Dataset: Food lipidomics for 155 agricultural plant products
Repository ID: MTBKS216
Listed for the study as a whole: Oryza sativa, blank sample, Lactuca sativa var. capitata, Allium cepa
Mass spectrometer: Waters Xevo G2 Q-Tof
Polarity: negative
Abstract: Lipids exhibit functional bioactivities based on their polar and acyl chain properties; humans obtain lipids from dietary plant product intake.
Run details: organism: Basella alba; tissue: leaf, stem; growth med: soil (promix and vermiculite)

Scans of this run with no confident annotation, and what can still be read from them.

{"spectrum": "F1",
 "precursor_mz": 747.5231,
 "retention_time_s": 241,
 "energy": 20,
 "ions": [[152.993, 8], [255.233, 100, "C16H31O2-"], [256.236, 16], [281.249, 63, "C18H33O2-"], [282.254, 11], [417.241, 4], [491.290, 2], [509.286, 3], [747.521, 63, "C40H76O10P- precursor"]]}
Call: Best ion formula, uncertain: C40H76O10P-.

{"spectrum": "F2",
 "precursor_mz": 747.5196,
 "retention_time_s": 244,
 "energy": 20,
 "ions": [[152.989, 6], [255.233, 100, "C16H31O2-"], [256.237, 12], [281.248, 78, "C18H33O2-"], [282.253, 14], [417.236, 4], [509.288, 4], [747.525, 82, "C40H76O10P- precursor"]]}
Call: Best ion formula, uncertain: C40H76O10P-.

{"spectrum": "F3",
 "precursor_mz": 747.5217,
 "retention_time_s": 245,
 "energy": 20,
 "ions": [[152.992, 7], [153.002, 3], [171.009, 3], [227.042, 3], [255.196, 3], [255.232, 100, "C16H31O2-"], [256.237, 14], [281.248, 80, "C18H33O2-"], [282.248, 8], [282.272, 9], [417.245, 2], [418.243, 4], [465.261, 6, "C22H42O8P-"], [484.281, 2], [491.277, 3], [509.284, 5, "C24H46O9P-"], [734.479, 2], [747.523, 79, "C40H76O10P- precursor"]]}
Call: Best ion formula, uncertain: C40H76O10P-.

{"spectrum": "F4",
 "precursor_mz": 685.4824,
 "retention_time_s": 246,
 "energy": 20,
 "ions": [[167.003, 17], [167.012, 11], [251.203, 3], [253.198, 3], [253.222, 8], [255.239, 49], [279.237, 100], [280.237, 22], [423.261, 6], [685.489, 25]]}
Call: Composition C38H70O8P-; not identified further. A better scan would help confirm this. Much of the strong signal is not assigned to this ion.

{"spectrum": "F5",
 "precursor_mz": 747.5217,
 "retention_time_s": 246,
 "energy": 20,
 "ions": [[152.993, 5], [255.232, 88, "C16H31O2-"], [256.238, 13], [257.243, 2], [281.248, 88, "C18H33O2-"], [282.254, 19], [392.050, 2], [417.240, 2], [510.303, 2], [545.359, 2], [551.776, 5], [674.512, 2], [747.520, 100, "C40H76O10P- precursor"]]}
Call: Best ion formula, uncertain: C40H76O10P-.

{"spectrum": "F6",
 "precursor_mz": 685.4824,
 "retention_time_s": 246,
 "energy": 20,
 "ions": [[253.209, 24], [255.232, 57, "C16H31O2-"], [255.272, 2], [256.235, 6], [257.238, 3], [279.231, 100, "C18H31O2-"], [280.228, 11], [280.257, 7], [281.236, 4], [281.260, 16], [282.246, 2], [423.258, 5], [439.738, 2], [685.479, 13, "C38H70O8P- precursor"]]}
Call: Tentatively CCCCCCCC=CCCCCCCCC(=O)OCC(COP(=O)(O)OC)OC(=O)CCCCCCCC=CCCCCCCC or a related isomer (C38H71O8P, [M-H]-).
Possible structures for C38H71O8P [M-H]- (probability): CCCCCC=CCC=CCCCCCCCC(=O)OCC(COP(=O)(O)OC)OC(=O)CCCCCCCCCCCCCCC (in silico) (13%) | CCCCCCC=CCCCCCCCC(=O)OCC(COP(=O)(O)OC)OC(=O)CCCCCCCC=CCCCCCCCC (11%) | CCCCCCCC=CCCCCCCCC(=O)OCC(COP(=O)(O)OC)OC(=O)CCCCCCCC=CCCCCCCC (4%) | other (72%)

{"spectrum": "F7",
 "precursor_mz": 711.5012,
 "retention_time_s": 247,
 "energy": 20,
 "ions": [[277.208, 7], [278.219, 4], [279.164, 4], [279.238, 100], [279.277, 3], [280.225, 10], [280.241, 20], [281.249, 86, "C18H33O2-"], [282.249, 29], [576.036, 7], [711.505, 22, "C40H72O8P- precursor"]]}
Call: Composition C40H72O8P-; not identified further.

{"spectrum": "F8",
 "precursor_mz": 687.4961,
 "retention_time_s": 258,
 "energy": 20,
 "ions": [[255.235, 39, "C16H31O2-"], [256.110, 3], [256.237, 6], [281.250, 100, "C18H33O2-"], [282.268, 6], [283.254, 3], [405.239, 3], [423.237, 3], [687.502, 10, "C38H72O8P- precursor"]]}
Call: Tentatively CCCCCCC=CCCCCCCCCCC(=O)OC(COC(=O)CCCCCCCCCCCCCCC)COP(=O)(O)OC or a related isomer (C38H73O8P, [M-H]-). Likely class: Glycerophospholipids.
Possible structures for C38H73O8P [M-H]- (probability): CCCCCCC=CCCCCCCCCCC(=O)OC(COC(=O)CCCCCCCCCCCCCCC)COP(=O)(O)OC (58%) | CCCCCCCCC=CCCCCCCCC(=O)OCC(COP(=O)(O)OC)OC(=O)CCCCCCCCCCCCCCC (in silico) (5%) | other (37%)

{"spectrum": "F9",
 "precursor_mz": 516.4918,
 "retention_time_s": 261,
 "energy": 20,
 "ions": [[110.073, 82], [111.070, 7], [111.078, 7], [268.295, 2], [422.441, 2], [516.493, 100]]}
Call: Candidate ion formulas, none certain: C33H62N3O- (score 0.52, explains 70%). Top candidate: [M-H]- of C33H63N3O.

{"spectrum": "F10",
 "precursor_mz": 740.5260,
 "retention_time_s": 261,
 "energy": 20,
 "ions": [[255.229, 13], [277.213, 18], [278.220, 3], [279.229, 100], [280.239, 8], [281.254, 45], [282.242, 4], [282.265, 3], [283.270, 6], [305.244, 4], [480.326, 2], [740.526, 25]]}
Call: Composition C41H75NO8P-; not identified further. A better scan would help confirm this. Much of the strong signal is not assigned to this ion.

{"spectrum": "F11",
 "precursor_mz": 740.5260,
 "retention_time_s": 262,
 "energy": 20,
 "ions": [[196.041, 2], [197.041, 3], [255.243, 8], [277.220, 46, "C18H29O2-"], [278.221, 4], [279.205, 3], [279.236, 100, "C18H31O2-"], [280.236, 14], [281.245, 56], [282.251, 12], [283.268, 11], [286.273, 2], [428.183, 2], [434.185, 2], [434.348, 4], [476.273, 4], [479.312, 2], [536.669, 3], [740.535, 40]]}
Call: Tentatively the lipid PE 36:3 (C41H76NO8P, [M-H]-).

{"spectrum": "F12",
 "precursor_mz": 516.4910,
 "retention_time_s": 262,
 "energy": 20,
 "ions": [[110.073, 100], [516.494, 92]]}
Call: Candidate ion formulas, none certain: C33H62N3O- (score 0.82, explains 94%). Top candidate: [M-H]- of C33H63N3O.

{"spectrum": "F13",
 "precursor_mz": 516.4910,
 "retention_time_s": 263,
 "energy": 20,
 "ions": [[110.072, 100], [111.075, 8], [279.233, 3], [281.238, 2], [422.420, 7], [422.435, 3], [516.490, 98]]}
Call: Candidate ion formulas, none certain: C33H62N3O- (score 0.44, explains 57%).

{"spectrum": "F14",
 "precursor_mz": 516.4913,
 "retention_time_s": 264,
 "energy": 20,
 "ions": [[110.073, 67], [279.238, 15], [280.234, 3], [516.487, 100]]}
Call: Candidate ion formulas, none certain: C33H62N3O- (score 0.22, explains 48%).

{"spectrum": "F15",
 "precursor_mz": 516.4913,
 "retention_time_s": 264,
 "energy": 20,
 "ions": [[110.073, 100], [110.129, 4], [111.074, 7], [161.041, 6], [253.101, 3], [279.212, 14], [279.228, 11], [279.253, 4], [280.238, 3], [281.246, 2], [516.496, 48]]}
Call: Candidate ion formulas, none certain: C33H62N3O- (score 0.58, explains 67%). Top candidate: [M-H]- of C33H63N3O. Assuming C33H62N3O-: fragments: 279.212 C21H27-, 110.073 C5H8N3-.
